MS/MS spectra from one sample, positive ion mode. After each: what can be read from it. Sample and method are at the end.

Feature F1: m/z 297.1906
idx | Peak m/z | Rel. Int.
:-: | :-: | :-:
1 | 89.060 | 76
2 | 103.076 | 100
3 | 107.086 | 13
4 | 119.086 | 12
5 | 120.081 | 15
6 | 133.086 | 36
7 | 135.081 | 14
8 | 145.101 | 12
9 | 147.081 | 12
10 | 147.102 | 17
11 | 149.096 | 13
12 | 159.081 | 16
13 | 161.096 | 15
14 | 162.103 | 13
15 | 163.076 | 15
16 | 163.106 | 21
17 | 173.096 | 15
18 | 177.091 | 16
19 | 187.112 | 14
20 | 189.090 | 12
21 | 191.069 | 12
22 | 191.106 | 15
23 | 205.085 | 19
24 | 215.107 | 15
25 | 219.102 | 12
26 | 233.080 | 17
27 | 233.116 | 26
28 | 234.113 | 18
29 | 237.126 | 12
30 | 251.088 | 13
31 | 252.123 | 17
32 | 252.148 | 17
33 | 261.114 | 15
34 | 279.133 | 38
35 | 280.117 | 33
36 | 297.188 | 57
Small ions: 162.103 C9H12N3+, 147.102 C7H15O3+, 120.081 C8H10N+, 103.076 C5H11O2+, 89.060 C4H9O2+. Often a marker: 120.081 (phenylalanine immonium), 89.060 (polyethylene glycol unit); isomers are possible. RT 3.6 min.

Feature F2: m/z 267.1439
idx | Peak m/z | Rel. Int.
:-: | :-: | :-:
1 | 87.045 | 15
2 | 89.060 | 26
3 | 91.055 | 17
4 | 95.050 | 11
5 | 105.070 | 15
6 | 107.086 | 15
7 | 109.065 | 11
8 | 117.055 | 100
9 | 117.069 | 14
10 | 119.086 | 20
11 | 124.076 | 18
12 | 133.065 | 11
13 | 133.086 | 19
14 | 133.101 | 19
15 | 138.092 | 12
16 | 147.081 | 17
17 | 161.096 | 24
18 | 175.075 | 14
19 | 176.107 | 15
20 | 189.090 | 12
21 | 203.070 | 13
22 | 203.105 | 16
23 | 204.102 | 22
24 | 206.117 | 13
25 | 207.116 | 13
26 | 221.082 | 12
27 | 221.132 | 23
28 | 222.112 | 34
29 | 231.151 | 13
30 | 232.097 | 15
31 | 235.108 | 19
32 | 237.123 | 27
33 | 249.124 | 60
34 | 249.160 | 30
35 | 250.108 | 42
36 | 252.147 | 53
Likely formula C11H22O7 ([M+H]+, ion C11H23O7+). RT 3.4 min.

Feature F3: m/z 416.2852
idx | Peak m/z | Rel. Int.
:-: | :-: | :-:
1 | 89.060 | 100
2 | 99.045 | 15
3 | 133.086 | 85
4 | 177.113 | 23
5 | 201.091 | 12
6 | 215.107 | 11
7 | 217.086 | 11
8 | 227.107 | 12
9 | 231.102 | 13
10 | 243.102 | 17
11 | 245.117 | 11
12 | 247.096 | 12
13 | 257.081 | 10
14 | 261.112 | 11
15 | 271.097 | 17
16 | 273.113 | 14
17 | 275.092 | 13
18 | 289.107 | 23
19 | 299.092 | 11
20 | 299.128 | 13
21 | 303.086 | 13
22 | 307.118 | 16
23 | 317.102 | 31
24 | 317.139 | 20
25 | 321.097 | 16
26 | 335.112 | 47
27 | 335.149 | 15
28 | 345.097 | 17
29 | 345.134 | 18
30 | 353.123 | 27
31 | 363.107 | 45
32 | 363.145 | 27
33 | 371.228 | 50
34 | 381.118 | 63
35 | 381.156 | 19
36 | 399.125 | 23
Composition C18H42NO9+; not identified further. A better scan would help confirm this. Much of the strong signal is not assigned to this ion. RT 3.4 min.

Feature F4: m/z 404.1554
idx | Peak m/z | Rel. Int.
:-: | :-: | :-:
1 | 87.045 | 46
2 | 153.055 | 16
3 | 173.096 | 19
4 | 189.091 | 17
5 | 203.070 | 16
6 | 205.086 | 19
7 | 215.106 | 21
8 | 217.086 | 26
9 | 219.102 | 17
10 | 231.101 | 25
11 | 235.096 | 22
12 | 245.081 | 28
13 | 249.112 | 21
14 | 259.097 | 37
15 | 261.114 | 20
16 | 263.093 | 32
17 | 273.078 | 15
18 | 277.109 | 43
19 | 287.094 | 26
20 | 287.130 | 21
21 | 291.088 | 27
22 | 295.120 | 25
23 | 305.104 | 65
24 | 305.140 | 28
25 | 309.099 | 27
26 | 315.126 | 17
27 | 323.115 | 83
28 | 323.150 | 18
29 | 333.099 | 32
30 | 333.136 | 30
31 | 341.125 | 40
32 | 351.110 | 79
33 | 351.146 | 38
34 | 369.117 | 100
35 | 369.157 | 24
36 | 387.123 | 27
Likely formula C17H22O10 ([M+NH4]+, ion C17H26NO10+). RT 3.5 min.

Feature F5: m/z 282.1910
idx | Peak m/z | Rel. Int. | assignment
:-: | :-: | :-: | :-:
1 | 87.045 | 5 | C4H7O2+ (C8H21NO4 lost)
2 | 89.024 | 3 | 
3 | 89.060 | 100 | C4H9O2+ (C8H19NO4 lost)
4 | 105.070 | 3 | 
5 | 113.060 | 2 | 
6 | 124.076 | 2 | 
7 | 131.070 | 2 | 
8 | 133.086 | 42 | 
9 | 155.070 | 3 | 
10 | 161.096 | 2 | 
11 | 174.091 | 4 | 
12 | 175.111 | 3 | 
13 | 176.106 | 3 | 
14 | 177.112 | 26 | C8H17O4+ (C4H11NO2 lost)
15 | 190.122 | 3 | 
16 | 192.101 | 3 | 
17 | 194.117 | 2 | 
18 | 204.101 | 4 | 
19 | 218.082 | 3 | 
20 | 218.118 | 4 | 
21 | 222.077 | 2 | 
22 | 222.112 | 3 | 
23 | 222.149 | 4 | 
24 | 232.097 | 3 | 
25 | 236.092 | 4 | 
26 | 236.127 | 6 | 
27 | 238.180 | 3 | 
28 | 246.112 | 4 | 
29 | 250.106 | 5 | 
30 | 264.088 | 8 | 
31 | 264.124 | 14 | 
32 | 264.160 | 3 | 
33 | 264.192 | 3 | 
34 | 265.109 | 2 | 
35 | 265.166 | 3 | 
36 | 282.194 | 21 | C12H28NO6+ precursor
Likely formula C12H24O6 ([M+NH4]+, ion C12H28NO6+). Estimated probability 0.77. RT 3.5 min.
Structure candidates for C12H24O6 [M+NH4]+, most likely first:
13% 18-Crown-6, C1COCCOCCOCCOCCOCCO1
87% none of these

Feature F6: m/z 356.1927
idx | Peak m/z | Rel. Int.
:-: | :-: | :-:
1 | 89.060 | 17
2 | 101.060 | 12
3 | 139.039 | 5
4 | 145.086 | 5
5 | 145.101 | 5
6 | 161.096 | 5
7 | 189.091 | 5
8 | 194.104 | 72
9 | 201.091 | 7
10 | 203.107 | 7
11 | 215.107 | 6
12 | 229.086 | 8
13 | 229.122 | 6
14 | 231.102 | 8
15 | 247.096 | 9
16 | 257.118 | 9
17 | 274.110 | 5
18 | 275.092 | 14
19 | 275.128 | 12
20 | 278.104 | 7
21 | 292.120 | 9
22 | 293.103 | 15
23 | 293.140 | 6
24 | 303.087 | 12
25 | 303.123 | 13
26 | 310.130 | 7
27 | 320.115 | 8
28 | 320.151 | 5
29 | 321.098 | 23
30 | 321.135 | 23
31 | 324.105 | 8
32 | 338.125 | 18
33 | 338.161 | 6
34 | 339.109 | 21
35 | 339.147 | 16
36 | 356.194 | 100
Small ions: 139.039 C7H7O3+, 101.060 C5H9O2+, 89.060 C4H9O2+. Often a marker: 89.060 (polyethylene glycol unit); isomers are possible. RT 3.5 min.

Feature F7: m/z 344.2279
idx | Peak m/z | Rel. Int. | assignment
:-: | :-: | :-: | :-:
1 | 89.060 | 100 | C4H9O2+
2 | 109.065 | 5 | C7H9O+
3 | 133.086 | 79 | 
4 | 161.096 | 6 | C11H13O+ (C3H21NO7 lost)
5 | 173.096 | 7 | C12H13O+ (C2H21NO7 lost)
6 | 175.075 | 7 | C11H11O2+ (C3H23NO6 lost)
7 | 175.111 | 5 | C12H15O+ (C2H19NO7 lost)
8 | 177.113 | 16 | C8H17O4+ (C6H17NO4 lost)
9 | 189.091 | 8 | C12H13O2+ (C2H21NO6 lost)
10 | 191.107 | 6 | 
11 | 203.070 | 5 | 
12 | 203.107 | 6 | 
13 | 217.086 | 13 | 
14 | 217.121 | 7 | 
15 | 219.102 | 8 | 
16 | 221.081 | 6 | 
17 | 235.096 | 12 | 
18 | 245.081 | 11 | 
19 | 245.117 | 12 | 
20 | 249.075 | 6 | 
21 | 249.112 | 6 | 
22 | 263.093 | 23 | 
23 | 263.129 | 10 | 
24 | 273.113 | 8 | 
25 | 280.118 | 5 | 
26 | 281.104 | 19 | 
27 | 291.088 | 20 | 
28 | 291.124 | 20 | 
29 | 308.117 | 6 | 
30 | 309.099 | 35 | 
31 | 309.135 | 21 | 
32 | 326.125 | 8 | 
33 | 327.110 | 25 | 
34 | 327.145 | 14 | 
35 | 327.203 | 34 | C14H31O8+ (NH3 lost)
36 | 344.228 | 10 | C14H34NO8+ precursor
Likely heptaethylene glycol, OCCOCCOCCOCCOCCOCCOCCO or a close isomer (C14H30O8, [M+NH4]+). Estimated probability 0.89. RT 3.3 min.
Structure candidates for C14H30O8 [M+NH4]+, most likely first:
14% heptaethylene glycol, OCCOCCOCCOCCOCCOCCOCCO
86% none of these

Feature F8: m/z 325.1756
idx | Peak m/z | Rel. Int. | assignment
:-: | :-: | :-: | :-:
1 | 119.086 | 1 | 
2 | 124.076 | 2 | C7H10NO+
3 | 140.071 | 3 | C7H10NO2+ (C9H15NO3 lost)
4 | 145.101 | 1 | 
5 | 147.080 | 1 | 
6 | 171.091 | 2 | 
7 | 171.117 | 1 | 
8 | 173.096 | 2 | C12H13O+ (C4H12N2O4 lost)
9 | 182.118 | 1 | C10H16NO2+ (C6H9NO3 lost)
10 | 183.077 | 2 | C8H11N2O3+ (C8H14O2 lost)
11 | 197.093 | 1 | C9H13N2O3+ (C7H12O2 lost)
12 | 201.091 | 1 | C13H13O2+ (C3H12N2O3 lost)
13 | 203.120 | 1 | 
14 | 215.104 | 1 | C9H15N2O4+ (C7H10O lost)
15 | 217.122 | 1 | 
16 | 218.118 | 1 | C13H16NO2+ (C3H9NO3 lost)
17 | 219.099 | 1 | 
18 | 220.098 | 1 | 
19 | 234.113 | 1 | C13H16NO3+ (C3H9NO2 lost)
20 | 235.145 | 1 | C13H19N2O2+ (C3H6O3 lost)
21 | 243.101 | 1 | 
22 | 251.139 | 29 | C13H19N2O3+ (C3H6O2 lost)
23 | 261.115 | 2 | 
24 | 262.107 | 2 | 
25 | 266.163 | 23 | C14H22N2O3+•
26 | 279.132 | 2 | 
27 | 280.118 | 1 | 
28 | 289.112 | 2 | 
29 | 290.103 | 2 | 
30 | 293.114 | 1 | 
31 | 295.129 | 2 | C14H19N2O5+ (C2H6 lost)
32 | 307.128 | 6 | 
33 | 307.168 | 2 | 
34 | 308.113 | 3 | 
35 | 310.152 | 19 | C15H22N2O5+•
36 | 325.176 | 100 | C16H25N2O5+ precursor
Best ion formula, uncertain: C16H25N2O5+. Estimated probability 0.69. RT 3.3 min.

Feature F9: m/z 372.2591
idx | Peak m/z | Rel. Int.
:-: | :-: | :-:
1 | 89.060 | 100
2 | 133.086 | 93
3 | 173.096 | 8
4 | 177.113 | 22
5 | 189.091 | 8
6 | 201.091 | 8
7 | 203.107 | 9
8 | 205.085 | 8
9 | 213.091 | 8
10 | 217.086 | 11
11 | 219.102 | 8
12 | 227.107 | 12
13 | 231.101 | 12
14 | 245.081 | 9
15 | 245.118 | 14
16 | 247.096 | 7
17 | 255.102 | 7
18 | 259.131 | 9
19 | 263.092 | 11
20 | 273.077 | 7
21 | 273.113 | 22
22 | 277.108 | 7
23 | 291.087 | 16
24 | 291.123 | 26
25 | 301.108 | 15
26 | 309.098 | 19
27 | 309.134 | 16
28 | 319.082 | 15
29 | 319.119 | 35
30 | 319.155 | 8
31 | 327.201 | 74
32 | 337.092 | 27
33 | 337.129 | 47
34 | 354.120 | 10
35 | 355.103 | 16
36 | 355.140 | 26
Composition C16H38NO8+; not identified further. A better scan would help confirm this. Much of the strong signal is not assigned to this ion. RT 3.3 min.

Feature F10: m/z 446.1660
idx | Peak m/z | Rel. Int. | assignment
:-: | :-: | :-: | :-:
1 | 153.054 | 22 | C8H9O3+
2 | 189.091 | 24 | C12H13O2+
3 | 201.091 | 21 | C13H13O2+
4 | 213.091 | 21 | C14H13O2+
5 | 217.086 | 23 | C13H13O3+
6 | 229.087 | 21 | C14H13O3+
7 | 231.101 | 20 | C14H15O3+
8 | 245.080 | 24 | 
9 | 255.101 | 19 | 
10 | 257.118 | 19 | C16H17O3+ (C3H11NO8 lost)
11 | 259.097 | 33 | 
12 | 273.113 | 28 | C16H17O4+ (C3H11NO7 lost)
13 | 277.108 | 24 | C15H17O5+ (C4H11NO6 lost)
14 | 285.113 | 21 | C17H17O4+ (C2H11NO7 lost)
15 | 287.092 | 36 | C16H15O5+ (C3H13NO6 lost)
16 | 301.108 | 42 | C17H17O5+ (C2H11NO6 lost)
17 | 301.143 | 19 | C18H21O4+ (CH7NO7 lost)
18 | 303.124 | 22 | C17H19O5+ (C2H9NO6 lost)
19 | 305.102 | 33 | C16H17O6+ (C3H11NO5 lost)
20 | 319.118 | 46 | C17H19O6+ (C2H9NO5 lost)
21 | 329.102 | 40 | C18H17O6+ (CH11NO5 lost)
22 | 329.140 | 29 | 
23 | 333.097 | 31 | C17H17O7+ (C2H11NO4 lost)
24 | 347.113 | 74 | C18H19O7+ (CH9NO4 lost)
25 | 347.150 | 25 | 
26 | 351.108 | 39 | C17H19O8+ (C2H9NO3 lost)
27 | 365.085 | 22 | 
28 | 365.124 | 94 | C18H21O8+ (CH7NO3 lost)
29 | 375.107 | 56 | 
30 | 375.145 | 35 | 
31 | 379.101 | 21 | 
32 | 383.135 | 53 | C18H23O9+ (CH5NO2 lost)
33 | 393.116 | 96 | 
34 | 393.157 | 30 | 
35 | 411.129 | 100 | C19H23O10+ (H2O + NH3 lost)
36 | 429.139 | 31 | 
Likely formula C19H24O11 ([M+NH4]+, ion C19H28NO11+). Estimated probability 0.89. RT 3.4 min.

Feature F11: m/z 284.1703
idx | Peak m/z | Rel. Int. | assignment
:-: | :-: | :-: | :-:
1 | 87.045 | 19 | C4H7O2+ (C7H19NO5 lost)
2 | 89.060 | 22 | C4H9O2+ (C7H17NO5 lost)
3 | 103.039 | 3 | 
4 | 103.076 | 3 | 
5 | 117.055 | 100 | C5H9O3+ (C6H17NO4 lost)
6 | 121.086 | 5 | C5H13O3+ (C6H13NO4 lost)
7 | 124.076 | 1 | 
8 | 131.070 | 8 | C6H11O3+ (C5H15NO4 lost)
9 | 133.086 | 21 | 
10 | 161.081 | 6 | 
11 | 170.093 | 1 | 
12 | 177.113 | 1 | 
13 | 178.085 | 1 | 
14 | 179.091 | 1 | 
15 | 192.101 | 1 | 
16 | 206.081 | 1 | 
17 | 207.122 | 5 | C9H19O5+ (C2H7NO2 lost)
18 | 210.149 | 1 | 
19 | 219.123 | 5 | C10H19O5+ (CH7NO2 lost)
20 | 220.096 | 2 | 
21 | 222.111 | 1 | 
22 | 224.092 | 1 | 
23 | 224.164 | 3 | 
24 | 235.120 | 1 | 
25 | 237.133 | 2 | 
26 | 238.107 | 2 | 
27 | 248.092 | 1 | 
28 | 248.162 | 2 | 
29 | 249.111 | 2 | 
30 | 252.087 | 1 | 
31 | 266.103 | 4 | 
32 | 266.147 | 4 | 
33 | 266.176 | 1 | 
34 | 267.085 | 1 | 
35 | 267.144 | 21 | C11H23O7+ (NH3 lost)
[M+NH4]+ of C11H22O7; best candidate, uncertain: COC(=O)COCCOCCOCCOCCO. Class: Carboxylic acids and derivatives. Estimated probability 0.68. RT 3.4 min.
Structure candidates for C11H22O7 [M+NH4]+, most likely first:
68% COC(=O)COCCOCCOCCOCCO
32% none of these

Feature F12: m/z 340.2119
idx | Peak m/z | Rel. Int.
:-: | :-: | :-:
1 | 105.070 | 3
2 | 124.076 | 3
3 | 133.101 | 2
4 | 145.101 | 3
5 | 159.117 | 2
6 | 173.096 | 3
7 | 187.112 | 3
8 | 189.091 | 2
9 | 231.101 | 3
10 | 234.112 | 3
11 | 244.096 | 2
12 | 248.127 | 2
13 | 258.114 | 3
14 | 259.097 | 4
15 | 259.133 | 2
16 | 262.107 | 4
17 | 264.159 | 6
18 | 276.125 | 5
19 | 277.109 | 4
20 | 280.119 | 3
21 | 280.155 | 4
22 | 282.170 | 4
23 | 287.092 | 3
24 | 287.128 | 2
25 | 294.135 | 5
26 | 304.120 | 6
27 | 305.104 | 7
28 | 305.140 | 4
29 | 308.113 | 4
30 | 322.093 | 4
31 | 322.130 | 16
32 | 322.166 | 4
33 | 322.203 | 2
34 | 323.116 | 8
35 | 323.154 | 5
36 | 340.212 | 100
Composition C18H30NO5+; not identified further. A better scan would help confirm this. RT 3.5 min.

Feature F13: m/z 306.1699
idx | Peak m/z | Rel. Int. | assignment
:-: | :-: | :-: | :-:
1 | 96.081 | 9 | C6H10N+
2 | 97.065 | 1 | C6H9O+
3 | 119.086 | 1 | C9H11+ (C8H13NO4 lost)
4 | 143.085 | 1 | C11H11+ (C6H13NO4 lost)
5 | 147.080 | 1 | C10H11O+ (C7H13NO3 lost)
6 | 150.092 | 3 | C9H12NO+ (C8H12O3 lost)
7 | 163.075 | 1 | C10H11O2+ (C7H13NO2 lost)
8 | 173.059 | 1 | C11H9O2+ (C6H15NO2 lost)
9 | 177.090 | 1 | 
10 | 179.070 | 1 | C10H11O3+ (C7H13NO lost)
11 | 193.086 | 1 | C11H13O3+ (C6H11NO lost)
12 | 205.085 | 2 | 
13 | 207.101 | 1 | C12H15O3+ (C5H9NO lost)
14 | 214.086 | 1 | 
15 | 221.081 | 1 | C12H13O4+ (C5H11N lost)
16 | 225.113 | 1 | C12H17O4+ (C5H7N lost)
17 | 228.103 | 2 | C14H14NO2+ (C3H10O2 lost)
18 | 228.138 | 7 | C15H18NO+ (C2H6O3 lost)
19 | 235.096 | 1 | 
20 | 246.110 | 1 | 
21 | 246.149 | 3 | C15H20NO2+ (C2H4O2 lost)
22 | 253.108 | 2 | 
23 | 256.133 | 8 | C16H18NO2+ (CH6O2 lost)
24 | 260.091 | 1 | 
25 | 260.130 | 2 | C15H18NO3+ (C2H6O lost)
26 | 260.165 | 4 | C16H22NO2+ (CH2O2 lost)
27 | 271.117 | 2 | 
28 | 274.035 | 2 | 
29 | 274.144 | 15 | C16H20NO3+ (CH4O lost)
30 | 288.090 | 2 | 
31 | 288.125 | 3 | 
32 | 288.160 | 14 | C17H22NO3+ (H2O lost)
33 | 288.196 | 2 | 
34 | 289.121 | 1 | 
35 | 289.155 | 1 | 
36 | 306.170 | 100 | C17H24NO4+ precursor
Likely formula C17H23NO4 ([M+H]+, ion C17H24NO4+). Estimated probability 0.86. RT 3.5 min.

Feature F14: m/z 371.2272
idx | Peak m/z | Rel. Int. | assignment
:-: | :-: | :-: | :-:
1 | 84.045 | 16 | 
2 | 86.097 | 9 | 
3 | 87.045 | 5 | C4H7O2+
4 | 89.060 | 100 | C4H9O2+
5 | 109.065 | 4 | 
6 | 129.066 | 11 | 
7 | 133.086 | 53 | 
8 | 161.096 | 4 | 
9 | 173.096 | 4 | C12H13O+ (C4H22O8 lost)
10 | 177.112 | 10 | C8H17O4+ (C8H18O5 lost)
11 | 189.091 | 4 | 
12 | 201.091 | 5 | C13H13O2+ (C3H22O7 lost)
13 | 203.106 | 5 | C13H15O2+ (C3H20O7 lost)
14 | 205.086 | 4 | 
15 | 212.103 | 4 | 
16 | 215.107 | 5 | 
17 | 219.101 | 4 | 
18 | 229.086 | 5 | 
19 | 240.098 | 7 | 
20 | 243.102 | 5 | 
21 | 243.136 | 4 | 
22 | 245.117 | 4 | 
23 | 247.095 | 5 | 
24 | 261.112 | 5 | 
25 | 289.108 | 8 | 
26 | 290.107 | 4 | 
27 | 293.111 | 5 | 
28 | 307.119 | 8 | 
29 | 308.117 | 4 | 
30 | 317.103 | 4 | 
31 | 335.114 | 7 | 
32 | 336.112 | 9 | 
33 | 336.150 | 5 | 
34 | 353.123 | 6 | 
35 | 354.119 | 8 | 
36 | 371.228 | 7 | C16H35O9+ precursor
[M+H]+ of C16H34O9; best candidate, uncertain: Octaethylene glycol, OCCOCCOCCOCCOCCOCCOCCOCCO. Estimated probability 0.64. RT 3.5 min.
Structure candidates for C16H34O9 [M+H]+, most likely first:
64% Octaethylene glycol, OCCOCCOCCOCCOCCOCCOCCOCCO
36% none of these

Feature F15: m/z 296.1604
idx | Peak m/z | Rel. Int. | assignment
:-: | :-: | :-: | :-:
1 | 84.081 | 1 | 
2 | 87.045 | 2 | C4H7O2+
3 | 89.060 | 1 | 
4 | 103.039 | 4 | C4H7O3+ (C10H15N3O lost)
5 | 131.071 | 1 | C6H11O3+ (C8H11N3O lost)
6 | 133.086 | 1 | 
7 | 147.080 | 1 | 
8 | 161.095 | 1 | 
9 | 162.103 | 22 | C9H12N3+ (C5H10O4 lost)
10 | 175.096 | 1 | 
11 | 190.085 | 1 | 
12 | 218.081 | 1 | 
13 | 232.097 | 1 | C13H14NO3+ (CH8N2O lost)
14 | 234.110 | 1 | 
15 | 236.091 | 1 | 
16 | 236.164 | 1 | 
17 | 250.108 | 1 | C13H16NO4+ (CH6N2 lost)
18 | 260.092 | 1 | 
19 | 264.085 | 1 | 
20 | 264.122 | 1 | 
21 | 264.161 | 1 | 
22 | 278.102 | 2 | 
23 | 278.144 | 2 | 
24 | 278.176 | 1 | 
25 | 279.146 | 1 | 
26 | 296.160 | 100 | C14H22N3O4+ precursor
Best ion formula, uncertain: C14H22N3O4+. Another ion of the same compound would help confirm this. Estimated probability 0.74. RT 3.6 min.

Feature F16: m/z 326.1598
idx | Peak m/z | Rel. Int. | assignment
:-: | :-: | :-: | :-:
1 | 80.050 | 17 | C5H6N+
2 | 88.040 | 41 | C3H6NO2+
3 | 94.066 | 13 | C6H8N+
4 | 95.086 | 18 | C7H11+
5 | 124.076 | 14 | C7H10NO+
6 | 126.055 | 18 | C6H8NO2+
7 | 140.071 | 13 | C7H10NO2+ (C9H14O4 lost)
8 | 145.101 | 13 | 
9 | 152.071 | 16 | C8H10NO2+ (C8H14O4 lost)
10 | 161.096 | 18 | C11H13O+ (C5H11NO5 lost)
11 | 191.107 | 17 | C12H15O2+ (C4H9NO4 lost)
12 | 202.123 | 16 | C13H16NO+ (C3H8O5 lost)
13 | 203.106 | 16 | 
14 | 220.097 | 15 | C12H14NO3+ (C4H10O3 lost)
15 | 220.133 | 20 | C13H18NO2+ (C3H6O4 lost)
16 | 234.112 | 15 | C13H16NO3+ (C3H8O3 lost)
17 | 248.091 | 15 | 
18 | 248.129 | 19 | C14H18NO3+ (C2H6O3 lost)
19 | 251.139 | 14 | 
20 | 252.143 | 50 | 
21 | 258.133 | 14 | 
22 | 262.109 | 26 | C14H16NO4+ (C2H8O2 lost)
23 | 262.145 | 18 | C15H20NO3+ (CH2O2 + H2O lost)
24 | 266.103 | 14 | C13H16NO5+ (C3H8O lost)
25 | 266.139 | 63 | C14H20NO4+ (C2H4O2 lost)
26 | 267.166 | 56 | 
27 | 280.119 | 22 | C14H18NO5+ (C2H6O lost)
28 | 280.155 | 65 | C15H22NO4+ (CH2O2 lost)
29 | 290.104 | 20 | 
30 | 290.140 | 14 | C16H20NO4+ (2 H2O lost)
31 | 291.125 | 19 | 
32 | 308.114 | 58 | 
33 | 308.150 | 34 | C16H22NO5+ (H2O lost)
34 | 309.139 | 30 | 
35 | 311.156 | 43 | 
36 | 326.162 | 100 | C16H24NO6+ precursor
Likely formula C16H23NO6 ([M+H]+, ion C16H24NO6+). Estimated probability 0.84. RT 3.5 min.

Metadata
Source given for the study: environmental samples
MS platform: Q Exactive
Preparation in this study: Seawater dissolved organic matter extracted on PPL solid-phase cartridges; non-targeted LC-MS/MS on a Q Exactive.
Extract: PPL solid-phase extraction
Material: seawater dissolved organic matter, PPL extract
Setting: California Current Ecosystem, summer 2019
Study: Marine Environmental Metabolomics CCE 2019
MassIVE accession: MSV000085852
